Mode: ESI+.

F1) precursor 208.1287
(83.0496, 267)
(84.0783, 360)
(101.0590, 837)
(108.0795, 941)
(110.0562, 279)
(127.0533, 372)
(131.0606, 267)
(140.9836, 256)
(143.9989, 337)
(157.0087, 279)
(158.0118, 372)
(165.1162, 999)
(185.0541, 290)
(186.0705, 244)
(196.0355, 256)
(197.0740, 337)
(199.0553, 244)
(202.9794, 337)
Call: No confident formula. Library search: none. RT 0.6 min.

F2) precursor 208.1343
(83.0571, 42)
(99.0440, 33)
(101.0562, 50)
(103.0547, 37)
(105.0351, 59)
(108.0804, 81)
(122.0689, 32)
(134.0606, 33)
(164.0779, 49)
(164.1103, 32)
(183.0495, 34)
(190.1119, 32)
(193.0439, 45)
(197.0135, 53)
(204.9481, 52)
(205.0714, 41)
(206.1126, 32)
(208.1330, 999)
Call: Tentative composition C12H18NO2+. This scan alone may not settle the call. RT 0.6 min.

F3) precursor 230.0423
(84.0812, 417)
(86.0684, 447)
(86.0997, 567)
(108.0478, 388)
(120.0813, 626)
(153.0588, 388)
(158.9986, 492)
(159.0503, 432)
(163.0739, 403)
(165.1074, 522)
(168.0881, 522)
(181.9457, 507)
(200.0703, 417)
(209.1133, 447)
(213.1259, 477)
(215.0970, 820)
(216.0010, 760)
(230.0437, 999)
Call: Composition C10H9NNaO4+; not identified further. Another ion of the same compound would help confirm this. RT 0.7 min.

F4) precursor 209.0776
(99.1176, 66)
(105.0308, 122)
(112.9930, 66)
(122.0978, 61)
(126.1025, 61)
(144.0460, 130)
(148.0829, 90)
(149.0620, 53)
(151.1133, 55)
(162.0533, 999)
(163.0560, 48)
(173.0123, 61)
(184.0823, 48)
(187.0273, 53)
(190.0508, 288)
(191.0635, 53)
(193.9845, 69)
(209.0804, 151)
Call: Tentative composition C9H14NaO4+. This scan alone may not settle the call. Some main peaks are unassigned, so the spectrum may be mixed. RT 0.8 min.

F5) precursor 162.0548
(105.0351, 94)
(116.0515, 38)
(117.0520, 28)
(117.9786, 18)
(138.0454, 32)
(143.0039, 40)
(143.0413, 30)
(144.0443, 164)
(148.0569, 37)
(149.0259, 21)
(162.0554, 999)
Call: C9H8NO2+; most likely C9H7NO2 as [M+H]+. No structure assigned. RT 1.0 min.

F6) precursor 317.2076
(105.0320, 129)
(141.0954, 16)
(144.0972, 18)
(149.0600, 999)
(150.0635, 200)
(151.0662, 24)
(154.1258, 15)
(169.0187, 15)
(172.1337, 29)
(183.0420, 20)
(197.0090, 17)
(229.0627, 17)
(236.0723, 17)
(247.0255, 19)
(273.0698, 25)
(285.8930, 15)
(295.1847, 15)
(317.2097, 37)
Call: Tentative formulas, best first: C15H29N2O5+ (score 0.14, explains 40%). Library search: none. RT 1.3 min.

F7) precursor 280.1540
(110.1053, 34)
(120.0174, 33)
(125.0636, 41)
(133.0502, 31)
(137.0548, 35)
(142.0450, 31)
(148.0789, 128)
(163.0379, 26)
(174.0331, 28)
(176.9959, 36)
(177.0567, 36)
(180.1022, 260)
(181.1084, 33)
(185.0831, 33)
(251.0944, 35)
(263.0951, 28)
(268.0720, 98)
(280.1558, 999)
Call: Tentative composition C15H22NO4+. RT 2.1 min.

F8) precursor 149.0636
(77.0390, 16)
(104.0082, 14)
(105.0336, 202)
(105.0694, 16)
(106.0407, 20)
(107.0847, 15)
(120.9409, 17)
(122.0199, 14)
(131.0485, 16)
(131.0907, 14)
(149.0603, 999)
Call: No confident formula. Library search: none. RT 2.3 min.

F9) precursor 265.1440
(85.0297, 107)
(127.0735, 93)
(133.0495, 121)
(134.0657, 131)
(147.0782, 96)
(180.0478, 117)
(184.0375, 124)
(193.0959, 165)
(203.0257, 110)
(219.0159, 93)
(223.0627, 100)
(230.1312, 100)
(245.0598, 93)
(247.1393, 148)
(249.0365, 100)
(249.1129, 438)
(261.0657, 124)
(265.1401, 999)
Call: No confident formula. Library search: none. RT 2.3 min.

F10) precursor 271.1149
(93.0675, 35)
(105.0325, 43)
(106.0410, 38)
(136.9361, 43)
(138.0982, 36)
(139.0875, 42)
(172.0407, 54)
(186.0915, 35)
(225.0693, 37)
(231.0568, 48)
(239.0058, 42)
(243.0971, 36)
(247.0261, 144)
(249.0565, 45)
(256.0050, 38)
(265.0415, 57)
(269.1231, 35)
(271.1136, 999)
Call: No confident formula. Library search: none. RT 2.5 min.

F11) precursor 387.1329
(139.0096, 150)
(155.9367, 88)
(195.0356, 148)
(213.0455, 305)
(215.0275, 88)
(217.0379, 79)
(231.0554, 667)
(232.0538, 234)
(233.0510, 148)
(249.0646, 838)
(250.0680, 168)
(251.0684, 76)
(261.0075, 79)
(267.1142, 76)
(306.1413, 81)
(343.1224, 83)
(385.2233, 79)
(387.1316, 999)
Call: No confident formula. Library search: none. RT 2.5 min.

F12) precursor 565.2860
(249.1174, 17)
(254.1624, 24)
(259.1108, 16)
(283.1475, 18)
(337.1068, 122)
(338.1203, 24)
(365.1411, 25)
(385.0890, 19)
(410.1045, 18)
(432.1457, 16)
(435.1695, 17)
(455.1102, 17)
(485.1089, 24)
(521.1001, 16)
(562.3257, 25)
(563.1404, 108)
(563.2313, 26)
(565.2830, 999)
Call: Tentative composition C24H46NaO13+. Another ion of the same compound would help confirm this. RT 2.6 min.

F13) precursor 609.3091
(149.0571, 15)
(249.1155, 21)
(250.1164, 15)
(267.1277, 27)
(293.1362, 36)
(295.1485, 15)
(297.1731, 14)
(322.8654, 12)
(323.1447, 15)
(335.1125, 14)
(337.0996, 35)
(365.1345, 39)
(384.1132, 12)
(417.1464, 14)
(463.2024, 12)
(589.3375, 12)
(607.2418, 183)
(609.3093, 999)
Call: Composition C26H50NaO14+; not identified further. Another ion of the same compound would help confirm this. RT 2.7 min.

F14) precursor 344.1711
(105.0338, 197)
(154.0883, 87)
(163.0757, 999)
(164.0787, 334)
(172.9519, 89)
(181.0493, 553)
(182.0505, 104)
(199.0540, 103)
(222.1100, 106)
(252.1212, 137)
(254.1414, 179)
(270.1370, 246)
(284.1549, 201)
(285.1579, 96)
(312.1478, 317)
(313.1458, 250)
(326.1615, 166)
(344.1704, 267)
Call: Mass differences fit H2O to 326.1615. No confident formula. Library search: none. RT 2.7 min.

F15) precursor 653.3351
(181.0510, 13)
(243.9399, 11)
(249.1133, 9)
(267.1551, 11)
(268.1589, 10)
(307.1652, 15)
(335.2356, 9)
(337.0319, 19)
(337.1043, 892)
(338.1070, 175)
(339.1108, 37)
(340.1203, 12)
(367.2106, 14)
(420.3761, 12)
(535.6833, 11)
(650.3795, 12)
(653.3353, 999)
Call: Tentative composition C28H54NaO15+. Another ion of the same compound would help confirm this. (p = 0.75). RT 2.8 min.

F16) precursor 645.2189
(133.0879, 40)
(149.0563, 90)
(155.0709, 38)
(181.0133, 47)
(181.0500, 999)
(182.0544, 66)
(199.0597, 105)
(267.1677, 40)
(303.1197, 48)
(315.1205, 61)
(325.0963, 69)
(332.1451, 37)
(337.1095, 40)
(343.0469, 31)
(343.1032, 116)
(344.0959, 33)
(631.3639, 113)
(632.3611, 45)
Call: Tentative composition C32H37O14+. (p = 0.54). RT 2.8 min.
Peaks: m/z 343.1032 C15H19O9+; m/z 199.0597 C9H11O5+; m/z 181.0500 C9H9O4+; m/z 181.0133 C8H5O5+

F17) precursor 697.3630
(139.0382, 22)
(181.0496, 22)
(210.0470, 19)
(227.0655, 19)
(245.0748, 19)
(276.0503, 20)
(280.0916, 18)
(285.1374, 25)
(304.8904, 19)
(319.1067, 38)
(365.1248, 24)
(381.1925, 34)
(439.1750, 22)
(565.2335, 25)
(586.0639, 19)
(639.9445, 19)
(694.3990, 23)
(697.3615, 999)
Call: Composition C30H58NaO16+; not identified further. Another ion of the same compound would help confirm this. RT 2.8 min.

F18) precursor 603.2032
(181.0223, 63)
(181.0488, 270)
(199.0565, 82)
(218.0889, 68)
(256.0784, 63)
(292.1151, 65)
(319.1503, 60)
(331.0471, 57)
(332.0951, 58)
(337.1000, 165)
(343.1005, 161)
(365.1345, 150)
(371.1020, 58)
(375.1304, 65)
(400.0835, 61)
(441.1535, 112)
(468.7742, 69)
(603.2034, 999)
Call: Tentative composition C28H36NaO13+. This scan alone may not settle the call. RT 2.9 min.

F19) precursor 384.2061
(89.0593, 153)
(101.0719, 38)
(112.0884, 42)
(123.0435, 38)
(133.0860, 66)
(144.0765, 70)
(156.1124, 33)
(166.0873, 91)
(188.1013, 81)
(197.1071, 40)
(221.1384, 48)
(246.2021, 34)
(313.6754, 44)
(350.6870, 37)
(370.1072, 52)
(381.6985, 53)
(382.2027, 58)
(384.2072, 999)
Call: By mass alone: 144.0765 C5H10N3O2+, 133.0860 C6H13O3+, 89.0593 C4H9O2+. No confident formula. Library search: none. RT 3.0 min.

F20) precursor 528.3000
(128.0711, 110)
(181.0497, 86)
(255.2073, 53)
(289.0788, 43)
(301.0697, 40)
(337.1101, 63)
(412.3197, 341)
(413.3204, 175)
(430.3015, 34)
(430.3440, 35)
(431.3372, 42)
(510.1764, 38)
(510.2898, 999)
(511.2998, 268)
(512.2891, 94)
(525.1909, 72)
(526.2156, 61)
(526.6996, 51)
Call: C27H46NO7S+; most likely C27H45NO7S as [M+H]+. No structure assigned. Class: Steroids and steroid derivatives. (p = 0.89). RT 3.0 min.
Peaks: m/z 510.2898 C27H44NO6S+ loss of H2O; m/z 181.0497 C9H9O4+; m/z 128.0711 C6H10NO2+

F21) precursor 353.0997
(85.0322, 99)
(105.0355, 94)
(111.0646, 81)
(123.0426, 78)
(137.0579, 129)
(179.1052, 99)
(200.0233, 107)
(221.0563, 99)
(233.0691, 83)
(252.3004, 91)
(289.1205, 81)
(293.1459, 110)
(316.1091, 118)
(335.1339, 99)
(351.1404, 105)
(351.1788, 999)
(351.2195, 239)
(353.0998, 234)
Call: Tentative composition C18H18NaO6+. Some main peaks are unassigned, so the spectrum may be mixed. RT 3.1 min.

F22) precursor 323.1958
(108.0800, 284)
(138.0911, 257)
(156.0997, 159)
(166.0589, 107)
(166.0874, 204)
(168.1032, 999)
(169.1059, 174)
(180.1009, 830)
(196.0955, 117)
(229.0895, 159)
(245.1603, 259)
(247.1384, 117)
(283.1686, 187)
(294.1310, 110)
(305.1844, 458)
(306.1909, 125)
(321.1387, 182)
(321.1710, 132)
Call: Tentative composition C17H27N2O4+. Another ion of the same compound would help confirm this. RT 3.1 min.

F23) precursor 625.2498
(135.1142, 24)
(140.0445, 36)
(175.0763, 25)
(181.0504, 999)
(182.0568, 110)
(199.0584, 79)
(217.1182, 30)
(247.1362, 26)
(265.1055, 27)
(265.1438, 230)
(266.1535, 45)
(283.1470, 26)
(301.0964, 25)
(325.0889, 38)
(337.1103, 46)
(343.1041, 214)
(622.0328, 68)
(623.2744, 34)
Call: Tentatively COc1cc(C(=O)OCC2OC(OC3CC4(C)COC(C)(C3)C4(O)C=CC(C)=CC(=O)O)C(O)C(O)C2O)cc(OC)c1O or a related isomer (C30H40O14, [M+H]+). (p = 0.59). RT 3.2 min.
Candidates for C30H40O14 [M+H]+, with the chance of each: COc1cc(C(=O)OCC2OC(OC3CC4(C)COC(C)(C3)C4(O)C=CC(C)=CC(=O)O)C(O)C(O)C2O)cc(OC)c1O: 59%; something else: 41%
Peaks: m/z 343.1041 C15H19O9+; m/z 265.1438 C15H21O4+; m/z 182.0568 C9H10O4+•; m/z 181.0504 C9H9O4+

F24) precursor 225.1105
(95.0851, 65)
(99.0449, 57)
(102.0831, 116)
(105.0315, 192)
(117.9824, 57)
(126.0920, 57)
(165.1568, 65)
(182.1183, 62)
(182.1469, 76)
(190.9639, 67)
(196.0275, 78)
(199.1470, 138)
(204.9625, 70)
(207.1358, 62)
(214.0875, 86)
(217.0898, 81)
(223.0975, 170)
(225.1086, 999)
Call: Composition C10H18NaO4+; not identified further. Another ion of the same compound would help confirm this. RT 3.4 min.

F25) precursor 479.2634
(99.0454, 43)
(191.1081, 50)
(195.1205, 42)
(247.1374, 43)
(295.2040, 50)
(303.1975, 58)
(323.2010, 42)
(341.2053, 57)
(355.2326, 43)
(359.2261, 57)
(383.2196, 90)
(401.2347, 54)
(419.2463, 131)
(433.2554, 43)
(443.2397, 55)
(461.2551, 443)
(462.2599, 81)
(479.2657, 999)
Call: Tentative composition C26H39O8+. This scan alone may not settle the call. RT 3.5 min.

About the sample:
Organism: Homo sapiens
Acquired on: maXis
Preparation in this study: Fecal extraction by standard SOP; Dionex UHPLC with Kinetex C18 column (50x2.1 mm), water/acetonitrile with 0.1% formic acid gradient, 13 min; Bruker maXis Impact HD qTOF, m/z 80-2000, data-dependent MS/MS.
Material: feces
Study: Danone fermentation study
